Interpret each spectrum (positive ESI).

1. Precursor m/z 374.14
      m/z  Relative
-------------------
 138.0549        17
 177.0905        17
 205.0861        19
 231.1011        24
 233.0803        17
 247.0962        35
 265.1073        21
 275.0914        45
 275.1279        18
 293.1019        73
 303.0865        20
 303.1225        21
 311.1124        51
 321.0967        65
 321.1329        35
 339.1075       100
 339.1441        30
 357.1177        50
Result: Likely calcium adduct ion: CaC16H29NO4Cl+. Confidence 0.71. Retention time: 2.9 min.

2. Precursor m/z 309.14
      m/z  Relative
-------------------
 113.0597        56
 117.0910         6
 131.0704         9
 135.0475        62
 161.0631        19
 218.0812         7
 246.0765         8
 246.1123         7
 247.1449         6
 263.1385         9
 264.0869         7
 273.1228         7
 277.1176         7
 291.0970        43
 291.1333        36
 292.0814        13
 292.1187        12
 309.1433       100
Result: Not annotated. Retention time: 3.0 min.

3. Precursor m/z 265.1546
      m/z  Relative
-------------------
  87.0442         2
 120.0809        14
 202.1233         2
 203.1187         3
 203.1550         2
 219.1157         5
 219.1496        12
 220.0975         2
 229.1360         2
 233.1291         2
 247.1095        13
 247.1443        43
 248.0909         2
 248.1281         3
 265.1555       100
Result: Fragments with one fitting formula: 120.0809 C8H10N+. Retention time: 3.0 min.

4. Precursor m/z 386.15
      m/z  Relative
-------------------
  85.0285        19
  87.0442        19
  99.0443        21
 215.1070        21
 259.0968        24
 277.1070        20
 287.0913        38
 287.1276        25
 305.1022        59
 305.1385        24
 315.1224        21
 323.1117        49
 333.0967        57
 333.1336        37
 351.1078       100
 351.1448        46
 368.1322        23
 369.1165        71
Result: Likely calcium adduct ion: CaC16H28NO7+. Confidence 0.64. Retention time: 3.0 min.

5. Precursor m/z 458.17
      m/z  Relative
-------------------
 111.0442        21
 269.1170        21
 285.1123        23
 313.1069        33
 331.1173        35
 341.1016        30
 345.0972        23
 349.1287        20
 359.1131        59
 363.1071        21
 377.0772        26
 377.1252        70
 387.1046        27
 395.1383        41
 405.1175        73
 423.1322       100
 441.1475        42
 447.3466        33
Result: Fragments with one fitting formula: 111.0442 C6H7O2+. Retention time: 3.0 min.

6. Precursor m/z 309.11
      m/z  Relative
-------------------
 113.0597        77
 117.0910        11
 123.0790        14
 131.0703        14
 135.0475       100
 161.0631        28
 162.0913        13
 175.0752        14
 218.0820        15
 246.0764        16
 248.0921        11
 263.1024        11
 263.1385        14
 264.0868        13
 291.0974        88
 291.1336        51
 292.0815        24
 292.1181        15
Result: Likely calcium adduct ion: CaC11H22N2O4Na+. Confidence 0.52. Retention time: 3.0 min.

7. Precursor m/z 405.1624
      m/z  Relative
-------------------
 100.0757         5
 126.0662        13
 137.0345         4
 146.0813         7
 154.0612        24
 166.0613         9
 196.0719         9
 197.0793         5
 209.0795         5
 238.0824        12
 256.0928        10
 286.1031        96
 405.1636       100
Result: Fragments with one fitting formula: 154.0612 C6H8N3O2+, 146.0813 C6H12NO3+, 126.0662 C5H8N3O+, 100.0757 C5H10NO+. Retention time: 3.0 min.

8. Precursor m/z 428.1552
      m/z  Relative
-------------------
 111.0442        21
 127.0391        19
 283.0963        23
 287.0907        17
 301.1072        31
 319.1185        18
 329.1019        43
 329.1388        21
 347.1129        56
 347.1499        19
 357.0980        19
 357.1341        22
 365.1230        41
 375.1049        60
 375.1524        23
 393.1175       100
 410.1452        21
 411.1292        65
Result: Fragments with one fitting formula: 127.0391 C6H7O3+, 111.0442 C6H7O2+. Retention time: 3.0 min.

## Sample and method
Source given for the study: environmental samples
Mass spectrometer: Q Exactive
This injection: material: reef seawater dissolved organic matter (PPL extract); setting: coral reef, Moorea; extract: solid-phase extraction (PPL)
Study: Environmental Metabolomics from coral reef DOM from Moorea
